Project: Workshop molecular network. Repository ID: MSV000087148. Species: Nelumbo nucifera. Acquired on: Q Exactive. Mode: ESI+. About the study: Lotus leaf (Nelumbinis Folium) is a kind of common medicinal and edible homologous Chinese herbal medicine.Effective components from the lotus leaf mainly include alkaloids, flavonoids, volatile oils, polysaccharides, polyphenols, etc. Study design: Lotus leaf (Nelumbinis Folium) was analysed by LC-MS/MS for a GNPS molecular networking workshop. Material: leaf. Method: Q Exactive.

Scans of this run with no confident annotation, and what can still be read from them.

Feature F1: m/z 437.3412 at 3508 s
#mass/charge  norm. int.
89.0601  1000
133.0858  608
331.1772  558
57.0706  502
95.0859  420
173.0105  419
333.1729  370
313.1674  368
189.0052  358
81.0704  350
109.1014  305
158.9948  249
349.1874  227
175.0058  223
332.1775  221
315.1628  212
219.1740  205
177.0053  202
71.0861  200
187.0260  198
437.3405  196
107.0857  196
Tentative composition C30H45O2+. Much of the strong signal is not assigned to this ion.

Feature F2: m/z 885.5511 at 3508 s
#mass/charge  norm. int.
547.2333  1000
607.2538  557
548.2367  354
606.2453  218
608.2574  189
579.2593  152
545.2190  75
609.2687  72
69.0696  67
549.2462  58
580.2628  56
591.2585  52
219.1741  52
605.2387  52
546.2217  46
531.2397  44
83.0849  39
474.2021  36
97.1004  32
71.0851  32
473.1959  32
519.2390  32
Tentative composition C55H73N4O6+.

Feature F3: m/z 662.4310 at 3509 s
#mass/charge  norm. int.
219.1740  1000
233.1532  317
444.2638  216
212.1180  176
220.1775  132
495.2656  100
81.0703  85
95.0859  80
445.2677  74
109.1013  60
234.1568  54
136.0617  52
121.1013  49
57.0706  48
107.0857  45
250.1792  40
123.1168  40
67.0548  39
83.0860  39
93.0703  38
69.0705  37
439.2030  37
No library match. No formula scored well. By mass alone: 136.0617 C5H6N5+, 109.1013 C8H13+, 95.0859 C7H11+, 81.0703 C6H9+.

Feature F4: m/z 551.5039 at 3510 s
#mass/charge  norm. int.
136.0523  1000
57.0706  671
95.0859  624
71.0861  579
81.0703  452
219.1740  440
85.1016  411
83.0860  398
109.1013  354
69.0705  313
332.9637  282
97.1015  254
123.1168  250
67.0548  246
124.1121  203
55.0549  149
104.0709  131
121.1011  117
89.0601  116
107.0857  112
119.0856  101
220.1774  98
Tentative composition C35H67O4+.
Peaks:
- 55.0549 C4H7+
- 57.0706 C4H9+
- 67.0548 C5H7+
- 69.0705 C5H9+
- 71.0861 C5H11+
- 81.0703 C6H9+
- 83.0860 C6H11+
- 85.1016 C6H13+
- 95.0859 C7H11+
- 97.1015 C7H13+
- 107.0857 C8H11+
- 109.1013 C8H13+
- 119.0856 C9H11+
- 121.1011 C9H13+
- 123.1168 C9H15+
- 136.0523 C8H8O2+•
- 219.1740 C15H23O+

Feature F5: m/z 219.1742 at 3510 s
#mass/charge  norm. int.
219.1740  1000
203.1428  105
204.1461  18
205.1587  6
C15H23O+; most likely C15H22O as [M+H]+. No structure assigned.
Peaks:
- 203.1428 C14H19O+
- 205.1587 C14H21O+
- 219.1740 precursor

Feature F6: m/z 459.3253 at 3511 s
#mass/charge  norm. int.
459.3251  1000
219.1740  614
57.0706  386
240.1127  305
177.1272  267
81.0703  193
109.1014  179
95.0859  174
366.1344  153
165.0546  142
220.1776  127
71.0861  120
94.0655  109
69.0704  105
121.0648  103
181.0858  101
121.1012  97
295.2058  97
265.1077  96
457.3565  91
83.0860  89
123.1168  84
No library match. No formula scored well. By mass alone: 123.1168 C9H15+, 121.1012 C9H13+, 121.0648 C8H9O+, 109.1014 C8H13+, 95.0859 C7H11+, 94.0655 C6H8N+, 83.0860 C6H11+, 81.0703 C6H9+, 71.0861 C5H11+, 69.0704 C5H9+.

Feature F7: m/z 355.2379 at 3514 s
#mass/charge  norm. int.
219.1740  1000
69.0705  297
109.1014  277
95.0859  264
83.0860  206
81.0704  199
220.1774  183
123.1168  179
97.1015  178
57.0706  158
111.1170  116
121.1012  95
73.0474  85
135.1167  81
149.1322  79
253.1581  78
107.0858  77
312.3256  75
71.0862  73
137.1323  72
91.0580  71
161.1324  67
C22H31N2O2+; most likely C22H30N2O2 as [M+H]+. No structure assigned.
Peaks:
- 57.0706 C4H9+
- 69.0705 C5H9+
- 71.0862 C5H11+
- 81.0704 C6H9+
- 83.0860 C6H11+
- 95.0859 C7H11+
- 97.1015 C7H13+
- 107.0858 C8H11+
- 109.1014 C8H13+
- 111.1170 C8H15+
- 121.1012 C9H13+
- 123.1168 C9H15+
- 135.1167 C10H15+
- 137.1323 C10H17+
- 149.1322 C11H17+
- 161.1324 C12H17+
- 219.1740 C15H23O+
- 253.1581 C18H21O+

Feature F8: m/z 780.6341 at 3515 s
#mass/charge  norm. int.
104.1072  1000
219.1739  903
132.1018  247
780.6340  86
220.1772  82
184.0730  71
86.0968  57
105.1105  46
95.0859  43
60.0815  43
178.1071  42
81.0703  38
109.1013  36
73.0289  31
Tentative composition C46H86NO8+.
Peaks:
- 60.0815 C3H10N+
- 86.0968 C5H12N+
- 95.0859 C7H11+
- 104.1072 C5H14NO+
- 132.1018 C6H14NO2+
- 178.1071 C7H16NO4+
- 219.1739 C15H23O+
- 780.6340 precursor
